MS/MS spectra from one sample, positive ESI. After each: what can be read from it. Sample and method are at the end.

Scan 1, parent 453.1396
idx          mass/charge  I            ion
1            85.029       5            C4H5O2+
2            108.915      3
3            123.044      43           C7H7O2+
4            139.039      100          C7H7O3+
5            147.044      9            C9H7O2+
6            151.039      4
7            163.038      3
8            165.054      23           C9H9O3+
9            166.977      3
10           207.067      4
11           273.075      6            C15H13O5+ (C6H12O6 lost)
12           291.087      38           C15H15O6+ (C6H10O5 lost)
13           311.947      3
14           337.669      6
15           337.705      4
Tentatively Catechin 7-O-glucopyranoside, OCC1OC(Oc2cc(O)c3c(c2)OC(c2ccc(O)c(O)c2)C(O)C3)C(O)C(O)C1O or a related isomer (C21H24O11, [M+H]+). tR 2.0 min.
Ranked candidates for C21H24O11 [M+H]+: Catechin 7-O-glucopyranoside, OCC1OC(Oc2cc(O)c3c(c2)OC(c2ccc(O)c(O)c2)C(O)C3)C(O)C(O)C1O (31%); Catechin-5-O-glucoside, OCC1OC(Oc2cc(O)cc3c2CC(O)C(c2ccc(O)c(O)c2)O3)C(O)C(O)C1O (17%); Catechin 4'-O-glucopyranoside, OCC1OC(Oc2ccc(C3Oc4cc(O)cc(O)c4CC3O)cc2O)C(O)C(O)C1O (7%); Catechin 3'-glucoside, OCC1OC(Oc2cc(C3Oc4cc(O)cc(O)c4CC3O)ccc2O)C(O)C(O)C1O (5%); not listed (40%)

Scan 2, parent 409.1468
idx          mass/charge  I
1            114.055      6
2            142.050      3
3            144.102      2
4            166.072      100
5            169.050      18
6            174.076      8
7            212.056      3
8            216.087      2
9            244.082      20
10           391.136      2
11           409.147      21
Candidate ion formulas, none certain: C16H21N6O7+ 0.63. If right, neutral C16H20N6O7, [M+H]+. If C16H21N6O7+: fragments: 244.082 C10H14NO6+, 174.076 C7H12NO4+, 169.050 C8H9O4+, 166.072 C6H8N5O+, 114.055 C5H8NO2+. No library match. tR 2.0 min.

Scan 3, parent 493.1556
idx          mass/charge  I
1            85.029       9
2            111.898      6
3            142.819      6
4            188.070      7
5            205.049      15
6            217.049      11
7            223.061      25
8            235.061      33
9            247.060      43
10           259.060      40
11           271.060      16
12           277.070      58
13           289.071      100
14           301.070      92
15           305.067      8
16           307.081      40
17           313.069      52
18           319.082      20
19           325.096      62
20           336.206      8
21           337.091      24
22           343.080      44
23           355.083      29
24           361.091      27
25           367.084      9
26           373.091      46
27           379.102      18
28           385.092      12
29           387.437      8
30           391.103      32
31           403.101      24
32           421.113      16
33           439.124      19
C20H29O14+; most likely C20H28O14 as [M+H]+. No structure assigned. tR 3.3 min.

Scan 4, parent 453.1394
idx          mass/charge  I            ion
1            85.029       5            C4H5O2+
2            123.044      47           C7H7O2+
3            139.039      100          C7H7O3+
4            147.044      6            C9H7O2+
5            151.039      4
6            163.038      4
7            165.055      26           C9H9O3+
8            169.049      3
9            181.049      3
10           207.065      3
11           273.076      3
12           291.086      59           C15H15O6+ (C6H10O5 lost)
13           295.033      2
14           307.935      2
15           401.776      2
16           409.803      3
Tentatively Catechin 7-O-glucopyranoside, OCC1OC(Oc2cc(O)c3c(c2)OC(c2ccc(O)c(O)c2)C(O)C3)C(O)C(O)C1O or a related isomer (C21H24O11, [M+H]+). Class: Flavonoids. tR 3.0 min.
Ranked candidates for C21H24O11 [M+H]+: Catechin 7-O-glucopyranoside, OCC1OC(Oc2cc(O)c3c(c2)OC(c2ccc(O)c(O)c2)C(O)C3)C(O)C(O)C1O (41%); Catechin-5-O-glucoside, OCC1OC(Oc2cc(O)cc3c2CC(O)C(c2ccc(O)c(O)c2)O3)C(O)C(O)C1O (17%); Catechin 4'-O-glucopyranoside, OCC1OC(Oc2ccc(C3Oc4cc(O)cc(O)c4CC3O)cc2O)C(O)C(O)C1O (7%); Catechin 3'-glucoside, OCC1OC(Oc2cc(C3Oc4cc(O)cc(O)c4CC3O)ccc2O)C(O)C(O)C1O (5%); not listed (30%)

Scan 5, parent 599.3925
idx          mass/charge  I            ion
1            64.018       1
2            84.081       6            C5H10N+
3            102.092      24           C5H12NO+
4            123.117      9            C9H15+
5            128.107      2            C7H14NO+
6            144.102      2            C7H14NO2+
7            159.065      2            C7H11O4+
8            166.159      3            C11H20N+
9            184.170      37           C11H22NO+
10           202.107      3            C9H16NO4+
11           216.123      38           C10H18NO4+
12           242.139      2            C12H20NO4+
13           285.181      2            C14H25N2O4+
14           298.201      28           C16H28NO4+
15           302.195      7            C15H28NO5+
16           351.752      1
17           385.270      11           C20H37N2O5+
18           459.268      1
19           467.347      2            C26H47N2O5+ (C5H8O4 lost)
20           499.299      9
21           599.390      100          C31H55N2O9+ (precursor)
Ion formula probably C31H55N2O9+. tR 2.0 min.

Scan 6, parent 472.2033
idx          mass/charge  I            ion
1            82.887       5
2            84.081       16           C5H10N+
3            130.086      100          C6H12NO2+
4            142.086      8            C7H12NO2+
5            144.102      34           C7H14NO2+
6            155.940      4
7            196.097      6            C10H14NO3+
8            203.187      4
9            228.050      5            C9H10NO6+
10           265.030      5
11           329.102      6
12           329.139      28
13           337.674      5
14           337.710      9
15           343.154      15
16           347.147      33
17           365.160      5
18           371.048      4
19           391.056      4
20           454.219      6
21           462.197      4
Ion formula probably C18H34NO13+. This scan alone may not settle the call. tR 1.9 min.
Ranked candidates for C18H33NO13 [M+H]+: CC1OC(OC2C(CO)OC(OC3C(O)C(O)C(N)C3CO)C(O)C2O)C(O)C(O)C1O (13%); CC1OC(OC2C(CO)OC(OC3C(CO)NC(CO)C3O)C(O)C2O)C(O)C(O)C1O (3%); not listed (84%)

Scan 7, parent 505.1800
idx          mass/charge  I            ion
1            204.064      11           C9H11NNaO3+
2            264.084      100          C11H15NNaO5+
3            337.675      2
Ion formula probably C22H30N2NaO10+. tR 2.0 min.

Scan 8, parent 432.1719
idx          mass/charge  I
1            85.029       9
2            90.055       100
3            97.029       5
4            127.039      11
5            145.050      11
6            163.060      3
Candidate ion formulas, none certain: C15H30NO13+ 0.82. If C15H30NO13+: assigned ions: 145.050 C6H9O4+, 127.039 C6H7O3+, 97.029 C5H5O2+, 85.029 C4H5O2+. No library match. tR 1.9 min.

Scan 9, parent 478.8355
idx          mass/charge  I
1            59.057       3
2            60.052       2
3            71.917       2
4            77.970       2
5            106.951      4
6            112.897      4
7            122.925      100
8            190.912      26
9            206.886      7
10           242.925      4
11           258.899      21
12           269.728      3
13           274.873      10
Likely inorganic or metal-containing ion. tR 1.8 min.

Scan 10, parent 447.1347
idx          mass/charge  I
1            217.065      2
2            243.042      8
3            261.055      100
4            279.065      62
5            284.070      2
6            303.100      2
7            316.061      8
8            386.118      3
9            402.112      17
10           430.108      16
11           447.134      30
Precursor loses NH3 to 430.108. Candidate ion formulas, none certain: C28H19N2O4+ 0.72; C20H23N4O6S+ 0.28. If C28H19N2O4+: fragments: 430.108 C28H16NO4+, 402.112 C27H16NO3+, 316.061 C19H10NO4+, 279.065 C17H11O4+, 261.055 C17H9O3+. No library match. tR 3.4 min.

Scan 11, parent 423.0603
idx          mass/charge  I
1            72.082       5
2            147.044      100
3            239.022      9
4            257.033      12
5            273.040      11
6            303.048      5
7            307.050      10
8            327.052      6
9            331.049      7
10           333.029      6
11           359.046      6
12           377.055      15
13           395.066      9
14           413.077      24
Probably not a sample metabolite as such: calcium adduct ion, CaC17H19O10+. tR 3.7 min.

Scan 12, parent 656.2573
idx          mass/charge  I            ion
1            144.102      4
2            168.066      5            C8H10NO3+
3            224.091      3            C11H14NO4+
4            242.102      63           C11H16NO5+
5            362.159      21           C19H24NO6+
6            524.213      15           C25H34NO11+ (C5H8O4 lost)
7            628.261      2
8            656.254      100          C30H42NO15+ (precursor)
Ion formula probably C30H42NO15+. This scan alone may not settle the call. tR 1.9 min.

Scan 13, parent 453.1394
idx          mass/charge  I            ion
1            85.029       4            C4H5O2+
2            123.044      51           C7H7O2+
3            139.039      100          C7H7O3+
4            147.044      8            C9H7O2+
5            151.039      4
6            163.039      3
7            165.055      26           C9H9O3+
8            169.050      3
9            207.065      5            C11H11O4+
10           273.076      4            C15H13O5+ (C6H12O6 lost)
11           291.086      54           C15H15O6+ (C6H10O5 lost)
12           293.090      7
13           425.131      4
Tentatively Catechin 7-O-glucopyranoside, OCC1OC(Oc2cc(O)c3c(c2)OC(c2ccc(O)c(O)c2)C(O)C3)C(O)C(O)C1O or a related isomer (C21H24O11, [M+H]+). tR 3.5 min.
Ranked candidates for C21H24O11 [M+H]+: Catechin 7-O-glucopyranoside, OCC1OC(Oc2cc(O)c3c(c2)OC(c2ccc(O)c(O)c2)C(O)C3)C(O)C(O)C1O (41%); Catechin-5-O-glucoside, OCC1OC(Oc2cc(O)cc3c2CC(O)C(c2ccc(O)c(O)c2)O3)C(O)C(O)C1O (17%); Catechin 4'-O-glucopyranoside, OCC1OC(Oc2ccc(C3Oc4cc(O)cc(O)c4CC3O)cc2O)C(O)C(O)C1O (7%); Catechin 3'-glucoside, OCC1OC(Oc2cc(C3Oc4cc(O)cc(O)c4CC3O)ccc2O)C(O)C(O)C1O (5%); not listed (30%)

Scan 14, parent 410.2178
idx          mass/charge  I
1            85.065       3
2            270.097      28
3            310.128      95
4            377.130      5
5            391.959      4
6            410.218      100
Candidate ion formulas, none certain: C21H32NO7+ 0.64. If C21H32NO7+: fragments: 310.128 C15H20NO6+, 270.097 C12H16NO6+. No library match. tR 3.4 min.

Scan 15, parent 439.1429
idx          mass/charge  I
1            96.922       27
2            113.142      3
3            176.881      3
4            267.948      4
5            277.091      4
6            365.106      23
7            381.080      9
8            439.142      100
C15H28NaO13+; most likely C15H28O13 as [M+Na]+. No structure assigned. tR 1.9 min.

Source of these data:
Organism: Microsorum musifolium
Acquired on: Orbitrap Fusion
Sample: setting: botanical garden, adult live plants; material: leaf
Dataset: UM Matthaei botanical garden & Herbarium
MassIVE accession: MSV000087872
